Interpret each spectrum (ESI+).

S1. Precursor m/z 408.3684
85.1012 129 C6H13+
89.0597 999
133.0859 445
151.0967 55 C6H15O4+
177.1117 94
195.1228 456 C8H19O5+
391.3427 280 C22H47O5+
Result: Tentatively 2-[2-[2-(2-tetradecoxyethoxy)ethoxy]ethoxy]ethanol, CCCCCCCCCCCCCCOCCOCCOCCOCCO or a related isomer (C22H46O5, [M+NH4]+). Likely class: Organooxygen compounds. It comes off at 828 s.
Ranked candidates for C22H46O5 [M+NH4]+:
  2-[2-[2-(2-tetradecoxyethoxy)ethoxy]ethoxy]ethanol, CCCCCCCCCCCCCCOCCOCCOCCOCCO 68%
  other 32%

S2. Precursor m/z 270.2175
168.1023 192 C9H14NO2+
207.1491 54 C12H19N2O+
225.1597 999 C12H21N2O2+
270.2177 991 precursor
Result: Ion C14H28N3O2+, likely [M+H]+ of C14H27N3O2; structure open. It comes off at 829 s.

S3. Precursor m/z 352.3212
79.0545 89 C6H7+
81.0700 661 C6H9+
83.0856 299 C6H11+
93.0700 163 C7H9+
95.0855 684 C7H11+
97.0649 80 C6H9O+
97.1011 186 C7H13+
107.0856 147 C8H11+
109.1012 423 C8H13+
111.1169 58 C8H15+
121.1011 191 C9H13+
123.1168 185 C9H15+
133.1011 82 C10H13+
135.1168 203 C10H15+
137.1323 86 C10H17+
147.1169 64 C11H15+
149.1326 168 C11H17+
159.1168 54 C12H15+
161.1327 76 C12H17+
167.1424 101 C11H19O+
173.1323 84 C13H17+
195.1380 50 C12H19O2+
195.1742 50 C13H23O+
212.1649 64 C12H22NO2+
307.2990 114 C21H39O+
317.2839 202 C22H37O+
335.2940 999 C22H39O2+
352.3212 167 precursor
Result: Ion C22H42NO2+, likely [M+NH4]+ of C22H38O2; structure open. It comes off at 830 s.

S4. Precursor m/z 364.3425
85.1012 202 C6H13+
89.0597 999
107.0702 74 C4H11O3+
133.0861 241
151.0966 653 C6H15O4+
347.3147 151 C20H43O4+
Result: Tentatively 2-[2-(2-tetradecoxyethoxy)ethoxy]ethanol, CCCCCCCCCCCCCCOCCOCCOCCO or a related isomer (C20H42O4, [M+NH4]+). Likely class: Organooxygen compounds. It comes off at 831 s.
Ranked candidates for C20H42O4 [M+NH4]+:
  2-[2-(2-tetradecoxyethoxy)ethoxy]ethanol, CCCCCCCCCCCCCCOCCOCCOCCO 61%
  other 39%

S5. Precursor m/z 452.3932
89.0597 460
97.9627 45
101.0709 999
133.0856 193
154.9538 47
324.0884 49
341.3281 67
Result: Ion formula C24H54NO6+; adduct and structure open. A better scan would help confirm this. Much of the strong signal is not assigned to this ion. It comes off at 833 s.

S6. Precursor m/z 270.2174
168.1023 147 C9H14NO2+
207.1496 52 C12H19N2O+
225.1600 999 C12H21N2O2+
270.2174 923 precursor
Result: Ion C14H28N3O2+, likely [M+H]+ of C14H27N3O2; structure open. It comes off at 835 s.

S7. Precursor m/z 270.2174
168.1024 160 C9H14NO2+
207.1495 89 C12H19N2O+
225.1597 999 C12H21N2O2+
270.2175 866 precursor
Result: Ion C14H28N3O2+, likely [M+H]+ of C14H27N3O2; structure open. It comes off at 840 s.

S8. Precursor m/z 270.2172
168.1026 165 C9H14NO2+
207.1492 83 C12H19N2O+
225.1598 999 C12H21N2O2+
270.2173 718 precursor
Result: Ion C14H28N3O2+, likely [M+H]+ of C14H27N3O2; structure open. It comes off at 846 s.

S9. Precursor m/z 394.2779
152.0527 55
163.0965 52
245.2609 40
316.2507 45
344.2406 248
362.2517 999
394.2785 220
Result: Mass differences fit CH4O to 362.2517. Ranked ion formulas (unconfirmed): C23H40NO2S+ (score 0.08, explains 73%). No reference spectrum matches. It comes off at 847 s.

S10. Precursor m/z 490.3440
249.0677 108 C13H14O3P+
305.1294 368 C17H22O3P+
361.1929 999 C21H30O3P+
417.2555 451 C25H38O3P+
473.3177 287 C29H46O3P+
Result: Ion formula probably C29H49NO3P+. Likely class: Benzene and substituted derivatives. It comes off at 855 s.
Ranked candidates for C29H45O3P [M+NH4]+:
  bis(2,4-ditert-butylphenyl) methyl phosphite, COP(Oc1ccc(C(C)(C)C)cc1C(C)(C)C)Oc1ccc(C(C)(C)C)cc1C(C)(C)C 30%
  CC(C)(C)c1ccc(OP(C)(=O)Oc2ccc(C(C)(C)C)cc2C(C)(C)C)c(C(C)(C)C)c1 11%
  other 59%

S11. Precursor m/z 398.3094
107.0854 45 C8H11+
141.0730 74 C8H13S+
154.1231 73 C9H16NO+
159.0840 47 C8H15OS+
186.0947 999 C9H16NOS+
187.0787 75 C9H15O2S+
188.1102 173 C9H18NOS+
204.1057 74 C9H18NO2S+
212.2371 43 C14H30N+
216.1049 245 C10H18NO2S+
398.3089 700 precursor
Result: Ion formula probably C23H44NO2S+. Another ion of the same compound would help confirm this. It comes off at 856 s.

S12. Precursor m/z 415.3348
159.0838 44 C8H15OS+
186.0947 804 C9H16NOS+
187.0789 126 C9H15O2S+
188.1101 90 C9H18NOS+
216.1056 173 C10H18NO2S+
398.3090 999 C23H44NO2S+
Result: Ion formula probably C23H47N2O2S+. It comes off at 857 s.

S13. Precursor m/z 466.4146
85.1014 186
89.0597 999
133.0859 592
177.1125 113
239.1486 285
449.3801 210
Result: By mass alone: 89.0597 C4H9O2+, 85.1014 C6H13+. Often a marker: 89.0597 (polyethylene glycol unit); isomers are possible. No confident formula. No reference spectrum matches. It comes off at 861 s.

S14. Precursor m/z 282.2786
81.0699 271 C6H9+
83.0857 473 C6H11+
93.0700 51 C7H9+
95.0857 307 C7H11+
97.0648 166 C6H9O+
97.1012 442 C7H13+
100.0756 169 C5H10NO+
107.0855 138 C8H11+
109.1012 201 C8H13+
111.0803 127 C7H11O+
111.1171 245 C8H15+
114.0915 160 C6H12NO+
121.1009 270 C9H13+
123.1172 49 C9H15+
125.0960 117 C8H13O+
125.1325 47 C9H17+
128.1071 65 C7H14NO+
135.1165 229 C10H15+
139.1114 54 C9H15O+
142.1224 110 C8H16NO+
149.1326 187 C11H17+
163.1480 126
177.1638 65
191.1802 40
240.2667 43
247.2417 408 C18H31+
265.2525 287 C18H33O+
282.2788 999 precursor
Result: Tentatively the lipid FA 18:1 amide (C18H35NO, [M+H]+). It comes off at 862 s.

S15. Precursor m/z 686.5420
78.8710 60
85.1013 130 C6H13+
87.0441 73 C4H7O2+
89.0598 999 C4H9O2+
90.9949 55
117.0909 117 C6H13O2+
133.0862 643 C6H13O3+
177.1128 136 C8H17O4+
202.0108 74
203.8450 62
299.6830 65
568.4686 67
602.7300 76
Result: Tentatively CCCCCCCCCCCCCCCOCCOCCOCCOCCOCCOCCOCCOCCOCCOCCO or a related isomer (C35H72O11, [M+NH4]+). Likely class: Organooxygen compounds. A better scan would help confirm this. It comes off at 862 s.
Ranked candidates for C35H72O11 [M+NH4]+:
  CCCCCCCCCCCCCCCOCCOCCOCCOCCOCCOCCOCCOCCOCCOCCO 50%
  other 50%

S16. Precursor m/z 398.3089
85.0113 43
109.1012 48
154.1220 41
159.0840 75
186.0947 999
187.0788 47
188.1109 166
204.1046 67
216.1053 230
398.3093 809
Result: Ranked ion formulas (unconfirmed): C23H44NO2S+ (score 0.26, explains 87%). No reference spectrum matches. It comes off at 862 s.

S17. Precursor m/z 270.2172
168.1020 131 C9H14NO2+
225.1599 999 C12H21N2O2+
270.2173 827 precursor
Result: Ion C14H28N3O2+, likely [M+H]+ of C14H27N3O2; structure open. It comes off at 865 s.

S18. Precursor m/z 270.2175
168.1019 90 C9H14NO2+
207.1494 99 C12H19N2O+
225.1598 999 C12H21N2O2+
270.2175 688 precursor
Result: Ion C14H28N3O2+, likely [M+H]+ of C14H27N3O2; structure open. It comes off at 871 s.

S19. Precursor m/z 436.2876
368.2393 128 C24H34NS+
386.2528 493 C24H36NOS+
401.3437 84
404.2622 999 C24H38NO2S+
436.2867 343 precursor
Result: Ion formula probably C25H42NO3S+. It comes off at 872 s.
Ranked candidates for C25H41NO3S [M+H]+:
  CCCCCCCCCC(=O)Nc1sc2c(c1C(=O)OC)CCC(C(C)(C)CC)C2 8%
  CCCCCCCCCCC(=O)Nc1sc2c(c1C(=O)OC)CCC(C(C)(C)C)C2 5%
  other 87%
